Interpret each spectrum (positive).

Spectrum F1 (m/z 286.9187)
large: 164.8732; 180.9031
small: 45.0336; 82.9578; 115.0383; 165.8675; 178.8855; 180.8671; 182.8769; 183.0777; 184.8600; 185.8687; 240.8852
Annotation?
Reads as inorganic or metal-containing ion.

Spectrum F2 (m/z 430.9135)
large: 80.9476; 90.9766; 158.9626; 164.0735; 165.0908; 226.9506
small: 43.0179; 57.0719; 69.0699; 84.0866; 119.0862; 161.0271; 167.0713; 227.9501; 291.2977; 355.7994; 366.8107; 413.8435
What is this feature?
By mass alone: 165.0908 C10H13O2+, 69.0699 C5H9+, 43.0179 C2H3O+.

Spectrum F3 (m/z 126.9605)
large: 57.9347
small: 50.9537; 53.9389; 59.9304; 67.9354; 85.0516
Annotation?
Reads as inorganic or metal-containing ion.

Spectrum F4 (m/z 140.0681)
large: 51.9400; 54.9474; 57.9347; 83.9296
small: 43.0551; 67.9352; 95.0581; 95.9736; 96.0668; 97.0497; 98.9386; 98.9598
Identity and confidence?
Reads as inorganic or metal-containing ion.

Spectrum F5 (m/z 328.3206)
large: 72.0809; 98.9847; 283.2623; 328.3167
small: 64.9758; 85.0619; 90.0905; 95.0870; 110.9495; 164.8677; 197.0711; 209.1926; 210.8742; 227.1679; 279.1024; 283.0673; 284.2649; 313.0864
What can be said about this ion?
Losses from the precursor: C2H7N to 283.2623. By mass alone: 72.0809 C4H10N+.

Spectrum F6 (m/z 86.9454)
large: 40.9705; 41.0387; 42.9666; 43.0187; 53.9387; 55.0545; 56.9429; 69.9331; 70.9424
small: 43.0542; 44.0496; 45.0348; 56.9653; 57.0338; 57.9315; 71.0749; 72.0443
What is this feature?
Not annotated.

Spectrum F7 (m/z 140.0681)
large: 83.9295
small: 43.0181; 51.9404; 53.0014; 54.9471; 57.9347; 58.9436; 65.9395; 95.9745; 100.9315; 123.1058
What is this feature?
Reads as inorganic or metal-containing ion. A better scan would help confirm this.

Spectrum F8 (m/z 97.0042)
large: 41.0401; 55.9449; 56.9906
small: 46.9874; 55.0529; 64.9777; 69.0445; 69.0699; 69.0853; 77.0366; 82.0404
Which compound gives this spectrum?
Losses from the precursor: CH4O to 64.9777.

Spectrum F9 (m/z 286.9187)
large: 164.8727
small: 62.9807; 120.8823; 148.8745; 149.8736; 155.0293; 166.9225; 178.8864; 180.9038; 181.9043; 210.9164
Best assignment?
Reads as inorganic or metal-containing ion.

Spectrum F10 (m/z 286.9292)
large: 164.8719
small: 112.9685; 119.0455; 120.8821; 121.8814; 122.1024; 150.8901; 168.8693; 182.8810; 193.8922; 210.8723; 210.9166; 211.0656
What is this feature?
Reads as inorganic or metal-containing ion.

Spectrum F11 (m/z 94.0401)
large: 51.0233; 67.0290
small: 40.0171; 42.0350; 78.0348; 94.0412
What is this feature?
Tentative composition C4H4N3+.

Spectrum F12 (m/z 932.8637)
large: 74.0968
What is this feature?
Tentative composition C59H114NO6+. Class: Glycerolipids.

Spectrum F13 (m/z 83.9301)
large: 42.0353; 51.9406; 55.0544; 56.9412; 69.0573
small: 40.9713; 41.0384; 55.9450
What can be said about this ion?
No confident match or formula.

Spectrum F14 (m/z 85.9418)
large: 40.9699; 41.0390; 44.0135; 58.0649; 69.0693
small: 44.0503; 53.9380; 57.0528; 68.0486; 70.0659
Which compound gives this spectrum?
Not annotated.

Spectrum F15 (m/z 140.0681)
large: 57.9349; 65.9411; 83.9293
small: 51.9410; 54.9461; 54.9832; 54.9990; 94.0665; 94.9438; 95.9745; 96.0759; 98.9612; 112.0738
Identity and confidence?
Reads as inorganic or metal-containing ion. A better scan would help confirm this.

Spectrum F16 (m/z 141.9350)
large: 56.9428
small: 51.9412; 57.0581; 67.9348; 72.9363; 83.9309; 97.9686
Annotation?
Reads as inorganic or metal-containing ion.

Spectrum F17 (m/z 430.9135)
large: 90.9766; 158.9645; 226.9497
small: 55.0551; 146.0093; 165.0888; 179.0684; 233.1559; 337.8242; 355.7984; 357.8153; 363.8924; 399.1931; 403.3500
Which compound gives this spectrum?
Probably not a sample metabolite as such: salt cluster ion, C6H6O12Na7+.

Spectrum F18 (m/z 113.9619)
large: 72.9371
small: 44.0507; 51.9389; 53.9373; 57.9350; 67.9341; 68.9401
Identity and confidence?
Reads as inorganic or metal-containing ion.

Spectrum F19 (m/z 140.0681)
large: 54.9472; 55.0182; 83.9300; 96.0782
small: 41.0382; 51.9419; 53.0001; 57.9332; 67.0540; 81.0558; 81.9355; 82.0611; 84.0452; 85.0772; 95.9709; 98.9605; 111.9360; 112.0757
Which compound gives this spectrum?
Reads as inorganic or metal-containing ion. A better scan would help confirm this.

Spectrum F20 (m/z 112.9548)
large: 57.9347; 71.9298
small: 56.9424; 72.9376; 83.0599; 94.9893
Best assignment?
Reads as inorganic or metal-containing ion.

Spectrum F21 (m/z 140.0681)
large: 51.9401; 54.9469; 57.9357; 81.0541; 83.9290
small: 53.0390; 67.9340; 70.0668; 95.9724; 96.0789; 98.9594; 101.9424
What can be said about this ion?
Reads as inorganic or metal-containing ion.

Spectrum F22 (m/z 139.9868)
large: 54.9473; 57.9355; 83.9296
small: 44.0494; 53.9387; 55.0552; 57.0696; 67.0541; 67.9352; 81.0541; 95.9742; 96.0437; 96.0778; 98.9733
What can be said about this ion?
Reads as inorganic or metal-containing ion.

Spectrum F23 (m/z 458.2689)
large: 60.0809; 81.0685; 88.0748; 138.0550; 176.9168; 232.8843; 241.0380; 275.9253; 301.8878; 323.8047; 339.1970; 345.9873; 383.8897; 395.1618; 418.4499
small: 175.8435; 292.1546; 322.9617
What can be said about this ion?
By mass alone: 138.0550 C7H8NO2+, 60.0809 C3H10N+.

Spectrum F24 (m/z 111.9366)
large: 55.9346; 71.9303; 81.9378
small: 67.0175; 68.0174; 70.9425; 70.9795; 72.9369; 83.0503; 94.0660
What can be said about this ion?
Reads as inorganic or metal-containing ion.

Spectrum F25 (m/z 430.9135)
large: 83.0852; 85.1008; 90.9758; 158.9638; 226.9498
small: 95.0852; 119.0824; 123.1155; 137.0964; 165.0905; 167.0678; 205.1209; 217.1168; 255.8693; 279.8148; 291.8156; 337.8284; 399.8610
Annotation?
By mass alone: 95.0852 C7H11+, 85.1008 C6H13+, 83.0852 C6H11+.

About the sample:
Species: Homo sapiens
MS platform: 6545 Q-TOF LC/MS
Study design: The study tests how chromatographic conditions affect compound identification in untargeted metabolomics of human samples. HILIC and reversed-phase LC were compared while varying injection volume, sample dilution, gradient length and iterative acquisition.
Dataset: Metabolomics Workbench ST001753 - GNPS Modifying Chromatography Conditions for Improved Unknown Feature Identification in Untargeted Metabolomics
